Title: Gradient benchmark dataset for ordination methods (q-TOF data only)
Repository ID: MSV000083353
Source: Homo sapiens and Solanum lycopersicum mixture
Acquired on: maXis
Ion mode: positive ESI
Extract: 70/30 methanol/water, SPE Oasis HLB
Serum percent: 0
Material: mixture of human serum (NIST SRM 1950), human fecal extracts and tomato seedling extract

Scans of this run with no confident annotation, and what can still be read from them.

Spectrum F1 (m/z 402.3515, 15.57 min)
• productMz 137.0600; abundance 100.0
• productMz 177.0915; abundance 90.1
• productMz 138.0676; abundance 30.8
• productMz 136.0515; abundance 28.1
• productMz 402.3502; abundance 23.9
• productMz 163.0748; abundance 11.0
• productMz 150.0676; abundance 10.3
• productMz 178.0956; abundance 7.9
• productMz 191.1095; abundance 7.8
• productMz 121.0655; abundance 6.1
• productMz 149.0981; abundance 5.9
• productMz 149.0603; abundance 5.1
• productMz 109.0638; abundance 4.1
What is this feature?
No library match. Ranked ion formulas (unconfirmed): C23H49NO2P+ (score 0.12, explains 69%). By mass alone: 121.0655 C8H9O+.

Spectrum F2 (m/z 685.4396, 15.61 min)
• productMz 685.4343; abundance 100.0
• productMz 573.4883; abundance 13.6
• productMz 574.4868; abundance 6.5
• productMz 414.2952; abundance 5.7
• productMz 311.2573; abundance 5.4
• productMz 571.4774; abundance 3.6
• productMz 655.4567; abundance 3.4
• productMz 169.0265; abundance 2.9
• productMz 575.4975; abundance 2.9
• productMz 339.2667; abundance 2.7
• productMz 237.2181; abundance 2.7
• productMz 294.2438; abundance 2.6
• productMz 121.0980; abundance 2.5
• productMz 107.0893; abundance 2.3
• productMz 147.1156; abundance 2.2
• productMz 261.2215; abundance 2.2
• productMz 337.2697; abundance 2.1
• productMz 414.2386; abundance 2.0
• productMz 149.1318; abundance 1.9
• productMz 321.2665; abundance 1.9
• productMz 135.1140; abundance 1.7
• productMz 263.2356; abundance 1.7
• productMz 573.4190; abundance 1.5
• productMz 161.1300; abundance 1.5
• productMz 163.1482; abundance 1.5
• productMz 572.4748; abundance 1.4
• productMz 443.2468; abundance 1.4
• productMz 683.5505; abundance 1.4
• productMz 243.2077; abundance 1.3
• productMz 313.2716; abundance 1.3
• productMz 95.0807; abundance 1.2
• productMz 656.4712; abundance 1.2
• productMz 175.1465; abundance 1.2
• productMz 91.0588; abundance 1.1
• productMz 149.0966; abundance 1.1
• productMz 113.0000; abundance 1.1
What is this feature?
Ion formula C42H63NaO4P+; adduct and structure open. Another ion of the same compound would help confirm this.

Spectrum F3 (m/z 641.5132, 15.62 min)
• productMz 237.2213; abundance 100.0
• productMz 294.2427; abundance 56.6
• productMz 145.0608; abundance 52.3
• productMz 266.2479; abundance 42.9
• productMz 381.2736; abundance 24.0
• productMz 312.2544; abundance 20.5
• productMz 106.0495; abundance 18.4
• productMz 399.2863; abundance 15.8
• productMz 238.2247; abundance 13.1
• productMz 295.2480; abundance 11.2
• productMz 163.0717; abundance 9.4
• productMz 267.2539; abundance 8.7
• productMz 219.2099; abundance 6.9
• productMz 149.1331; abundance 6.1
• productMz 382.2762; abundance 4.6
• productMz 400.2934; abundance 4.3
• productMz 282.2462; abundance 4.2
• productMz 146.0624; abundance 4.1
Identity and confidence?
Likely formula C36H68N2O7 ([M+H]+, ion C36H69N2O7+). Class: Carboxylic acids and derivatives.
Possible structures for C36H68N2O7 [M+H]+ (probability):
0.21 Topostin D (D640), CCCCCCCCCCCCCC(CC(=O)NCC(=O)NC(CO)C(=O)O)OC(=O)CCCCCCCCCCCC(C)C
0.20 CC(C)CCCCCCCCCCCC(=O)OC(CCCCCCCCCCC(C)C)CC(=O)NCC(=O)NC(CO)C(=O)O
0.13 NAGlySer 15:0/16:0, CCCCCCCCCCCCCCC(=O)OC(CCCCCCCC)CCCCCCC(=O)NCC(=O)NC(CO)C(=O)O
0.46 other
Peaks:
399.2863 C21H39N2O5+
381.2736 C21H37N2O4+
312.2544 C18H34NO3+
294.2427 C18H32NO2+
266.2479 C17H32NO+
237.2213 C16H29O+
219.2099 C16H27+
163.0717 C5H11N2O4+
149.1331 C11H17+
145.0608 C5H9N2O3+
106.0495 C3H8NO3+

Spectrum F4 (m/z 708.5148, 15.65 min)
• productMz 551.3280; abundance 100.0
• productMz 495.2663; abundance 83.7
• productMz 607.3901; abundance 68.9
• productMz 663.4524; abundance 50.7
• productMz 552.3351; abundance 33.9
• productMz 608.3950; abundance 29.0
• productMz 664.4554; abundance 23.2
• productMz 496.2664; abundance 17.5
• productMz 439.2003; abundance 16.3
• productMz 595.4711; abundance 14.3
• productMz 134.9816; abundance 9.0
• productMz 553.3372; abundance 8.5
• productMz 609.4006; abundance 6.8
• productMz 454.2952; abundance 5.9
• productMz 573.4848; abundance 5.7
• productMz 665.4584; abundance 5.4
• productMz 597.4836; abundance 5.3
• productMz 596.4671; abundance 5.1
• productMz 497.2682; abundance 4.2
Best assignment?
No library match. Ranked ion formulas (unconfirmed): C46H66N3O3+ (score 0.10, explains 70%). Mass differences fit C2H7N to 663.4524.

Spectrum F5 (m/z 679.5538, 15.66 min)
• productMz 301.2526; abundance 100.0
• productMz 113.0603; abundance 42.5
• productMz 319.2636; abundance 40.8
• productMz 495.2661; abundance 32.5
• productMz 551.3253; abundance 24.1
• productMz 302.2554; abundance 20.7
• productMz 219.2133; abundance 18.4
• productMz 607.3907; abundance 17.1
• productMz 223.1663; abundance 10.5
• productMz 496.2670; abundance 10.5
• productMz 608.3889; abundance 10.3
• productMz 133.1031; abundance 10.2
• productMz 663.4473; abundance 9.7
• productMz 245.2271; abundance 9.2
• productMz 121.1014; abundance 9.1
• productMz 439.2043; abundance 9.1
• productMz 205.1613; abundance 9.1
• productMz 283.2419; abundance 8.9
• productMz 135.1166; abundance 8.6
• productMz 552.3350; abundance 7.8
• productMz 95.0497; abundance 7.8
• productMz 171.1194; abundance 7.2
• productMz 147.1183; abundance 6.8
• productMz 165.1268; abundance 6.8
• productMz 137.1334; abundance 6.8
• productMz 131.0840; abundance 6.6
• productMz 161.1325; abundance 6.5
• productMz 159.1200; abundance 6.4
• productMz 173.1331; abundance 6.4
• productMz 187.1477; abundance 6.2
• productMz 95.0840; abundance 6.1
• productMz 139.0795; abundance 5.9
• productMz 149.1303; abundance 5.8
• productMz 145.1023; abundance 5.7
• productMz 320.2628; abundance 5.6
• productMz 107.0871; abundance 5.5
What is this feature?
Tentative composition C39H76NaO7+. Another ion of the same compound would help confirm this.
Peaks:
319.2636 C21H35O2+
301.2526 C21H33O+
283.2419 C21H31+
245.2271 C18H29+
223.1663 C12H24NaO2+
187.1477 C14H19+
173.1331 C13H17+
165.1268 C11H17O+
161.1325 C12H17+
145.1023 C11H13+
137.1334 C10H17+
135.1166 C10H15+
121.1014 C9H13+
113.0603 C6H9O2+
95.0497 C6H7O+

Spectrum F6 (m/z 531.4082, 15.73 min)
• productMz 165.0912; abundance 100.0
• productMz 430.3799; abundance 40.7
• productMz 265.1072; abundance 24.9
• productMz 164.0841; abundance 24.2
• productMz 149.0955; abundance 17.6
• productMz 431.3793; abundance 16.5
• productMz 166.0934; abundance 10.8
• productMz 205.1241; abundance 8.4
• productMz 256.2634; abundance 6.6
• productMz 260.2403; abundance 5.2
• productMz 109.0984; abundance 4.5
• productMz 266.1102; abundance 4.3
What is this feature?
[M+H]+ of C33H54O5; probably vitamin e succinate, Cc1c(C)c2c(c(C)c1OC(=O)CCC(=O)O)CCC(C)(CCCC(C)CCCC(C)CCCC(C)C)O2 or a near isomer. Class: Prenol lipids.
Possible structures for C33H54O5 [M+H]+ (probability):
0.89 vitamin e succinate, Cc1c(C)c2c(c(C)c1OC(=O)CCC(=O)O)CCC(C)(CCCC(C)CCCC(C)CCCC(C)C)O2
0.11 other
Peaks:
430.3799 C29H50O2+•
265.1072 C14H17O5+
165.0912 C10H13O2+
164.0841 C10H12O2+•
149.0955 C10H13O+

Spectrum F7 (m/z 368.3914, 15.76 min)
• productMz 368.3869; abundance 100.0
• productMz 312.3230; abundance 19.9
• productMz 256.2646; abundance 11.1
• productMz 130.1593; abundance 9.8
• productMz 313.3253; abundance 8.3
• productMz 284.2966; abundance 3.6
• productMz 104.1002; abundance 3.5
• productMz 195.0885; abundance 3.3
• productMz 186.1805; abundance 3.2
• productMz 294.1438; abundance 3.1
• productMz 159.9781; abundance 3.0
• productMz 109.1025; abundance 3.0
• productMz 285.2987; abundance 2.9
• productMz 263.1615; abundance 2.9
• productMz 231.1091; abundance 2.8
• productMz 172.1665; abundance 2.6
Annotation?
Tentative composition C24H50NO+.

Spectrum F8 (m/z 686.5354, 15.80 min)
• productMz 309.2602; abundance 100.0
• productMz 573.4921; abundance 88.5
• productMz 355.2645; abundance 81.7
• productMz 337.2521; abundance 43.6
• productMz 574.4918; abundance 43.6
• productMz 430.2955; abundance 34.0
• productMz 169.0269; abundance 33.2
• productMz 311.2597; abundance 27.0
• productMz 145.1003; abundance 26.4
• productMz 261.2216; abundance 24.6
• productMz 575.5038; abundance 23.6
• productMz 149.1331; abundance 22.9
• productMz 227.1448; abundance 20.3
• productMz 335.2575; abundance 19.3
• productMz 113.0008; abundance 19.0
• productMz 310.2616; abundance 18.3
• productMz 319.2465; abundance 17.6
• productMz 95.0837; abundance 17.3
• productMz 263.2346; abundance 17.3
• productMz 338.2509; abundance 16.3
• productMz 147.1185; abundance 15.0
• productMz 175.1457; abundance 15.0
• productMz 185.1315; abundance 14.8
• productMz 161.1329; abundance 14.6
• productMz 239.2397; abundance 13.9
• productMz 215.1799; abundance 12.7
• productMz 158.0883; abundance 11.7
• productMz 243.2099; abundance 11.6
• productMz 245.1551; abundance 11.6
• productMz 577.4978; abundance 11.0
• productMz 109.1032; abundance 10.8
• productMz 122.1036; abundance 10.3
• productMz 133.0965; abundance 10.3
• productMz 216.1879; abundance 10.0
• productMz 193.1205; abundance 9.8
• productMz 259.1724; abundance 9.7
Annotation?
Ion formula C42H72NO6+; adduct and structure open. A better scan would help confirm this.
